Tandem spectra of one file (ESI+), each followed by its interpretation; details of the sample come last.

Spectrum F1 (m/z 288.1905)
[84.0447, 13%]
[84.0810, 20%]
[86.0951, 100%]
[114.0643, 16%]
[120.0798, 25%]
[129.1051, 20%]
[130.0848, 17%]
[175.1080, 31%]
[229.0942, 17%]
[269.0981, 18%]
Ion formula probably C13H26N3O4+. Estimated probability 0.80. Elutes at 2.0 min.
Chance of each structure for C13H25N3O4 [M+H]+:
  Ile-Gly-Val, CCC(C)C(N)C(=O)NCC(=O)NC(C(=O)O)C(C)C, p=0.10
  Leu-Gly-Val, CC(C)CC(N)C(=O)NCC(=O)NC(C(=O)O)C(C)C, p=0.09
  CCC(C)C(N)C(=O)NC(CCCCNC=O)C(=O)O (in silico), p=0.03
  not listed, p=0.78
Annotated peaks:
  175.1080 C7H15N2O3+
  130.0848 C6H12NO2+
  86.0951 C5H12N+
  84.0810 C5H10N+
  84.0447 C4H6NO+

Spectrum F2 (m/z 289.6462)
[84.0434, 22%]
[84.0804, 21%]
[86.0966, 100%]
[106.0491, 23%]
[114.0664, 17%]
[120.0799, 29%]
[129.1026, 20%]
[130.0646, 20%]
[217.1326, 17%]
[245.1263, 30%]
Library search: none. No confident formula. Small ions: 86.0966 C5H12N+, 84.0804 C5H10N+. Commonly read as 86.0966 (leucine or isoleucine immonium), 84.0804 (lysine or pipecolate immonium), though other structures fit. Elutes at 2.0 min.

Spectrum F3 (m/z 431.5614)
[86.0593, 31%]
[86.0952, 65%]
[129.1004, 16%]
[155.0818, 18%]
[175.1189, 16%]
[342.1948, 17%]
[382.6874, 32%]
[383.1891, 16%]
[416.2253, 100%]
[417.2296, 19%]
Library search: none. No confident formula. Small ions: 86.0952 C5H12N+, 86.0593 C4H8NO+. Commonly read as 86.0952 (leucine or isoleucine immonium), though other structures fit. Elutes at 2.1 min.

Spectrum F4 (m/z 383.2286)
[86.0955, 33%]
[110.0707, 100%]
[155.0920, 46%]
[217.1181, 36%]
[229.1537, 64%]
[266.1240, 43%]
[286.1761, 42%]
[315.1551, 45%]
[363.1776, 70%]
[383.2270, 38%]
Likely formula C18H30N4O5 ([M+H]+, ion C18H31N4O5+). Likely class: Polypeptides. This scan alone may not settle the call. Estimated probability 0.92. Elutes at 2.0 min.
Chance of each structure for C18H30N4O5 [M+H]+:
  CC(C)CC(NC(=O)C1CCCN1C(=O)CNC(=O)C1CCCN1)C(=O)O (in silico), p=0.07
  CCC(C)C(NC(=O)C1CCCN1C(=O)CNC(=O)C1CCCN1)C(=O)O (in silico), p=0.07
  not listed, p=0.86
Annotated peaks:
  383.2270 C18H31N4O5+ precursor
  315.1551 C17H21N3O3+•
  286.1761 C13H24N3O4+
  266.1240 C13H18N2O4+•
  229.1537 C11H21N2O3+
  217.1181 C9H17N2O4+
  155.0920 C6H11N4O+
  110.0707 C5H8N3+
  86.0955 C5H12N+

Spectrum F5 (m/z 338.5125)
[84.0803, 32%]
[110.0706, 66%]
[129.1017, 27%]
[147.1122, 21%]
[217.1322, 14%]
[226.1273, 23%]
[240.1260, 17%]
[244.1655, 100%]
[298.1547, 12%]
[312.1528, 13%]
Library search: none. No confident formula. Small ions: 84.0803 C5H10N+. Commonly read as 84.0803 (lysine or pipecolate immonium), though other structures fit. Elutes at 2.1 min.

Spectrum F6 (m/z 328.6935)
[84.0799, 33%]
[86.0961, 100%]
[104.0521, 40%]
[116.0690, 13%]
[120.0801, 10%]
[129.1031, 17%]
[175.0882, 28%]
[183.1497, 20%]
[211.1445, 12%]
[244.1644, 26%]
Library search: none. No confident formula. Small ions: 86.0961 C5H12N+, 84.0799 C5H10N+. Commonly read as 86.0961 (leucine or isoleucine immonium), 84.0799 (lysine or pipecolate immonium), though other structures fit. Elutes at 2.0 min.

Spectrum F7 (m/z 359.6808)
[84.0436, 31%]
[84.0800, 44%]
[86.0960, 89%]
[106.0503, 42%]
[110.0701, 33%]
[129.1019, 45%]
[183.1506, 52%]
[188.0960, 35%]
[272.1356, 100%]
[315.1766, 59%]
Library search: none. No confident formula. Small ions: 106.0503 C3H8NO3+, 86.0960 C5H12N+, 84.0800 C5H10N+, 84.0436 C4H6NO+. Commonly read as 86.0960 (leucine or isoleucine immonium), 84.0800 (lysine or pipecolate immonium), 84.0436 (glutamate or glutamine fragment), though other structures fit. Elutes at 2.1 min.

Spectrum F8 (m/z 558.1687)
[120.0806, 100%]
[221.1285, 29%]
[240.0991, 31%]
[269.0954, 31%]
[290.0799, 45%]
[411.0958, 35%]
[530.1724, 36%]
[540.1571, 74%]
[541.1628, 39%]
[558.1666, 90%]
Likely formula C22H31N5O8S2 ([M+H]+, ion C22H32N5O8S2+). Estimated probability 0.81. Elutes at 2.0 min.
Annotated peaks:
  558.1666 C22H32N5O8S2+ precursor
  541.1628 C22H31N5O7S2+•
  540.1571 C22H30N5O7S2+
  530.1724 C21H32N5O7S2+
  221.1285 C12H17N2O2+

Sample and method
Organism listed for the study: Homo sapiens
MS platform: maXis
Study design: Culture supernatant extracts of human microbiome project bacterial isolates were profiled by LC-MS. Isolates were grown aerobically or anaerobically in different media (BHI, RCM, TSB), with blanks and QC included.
Medium: reinforced clostridial medium
Method: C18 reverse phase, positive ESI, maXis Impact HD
Setting: aerobic
Material: culture supernatant
Extract: SPE, 100% methanol elution
Project: HMP cultures full set
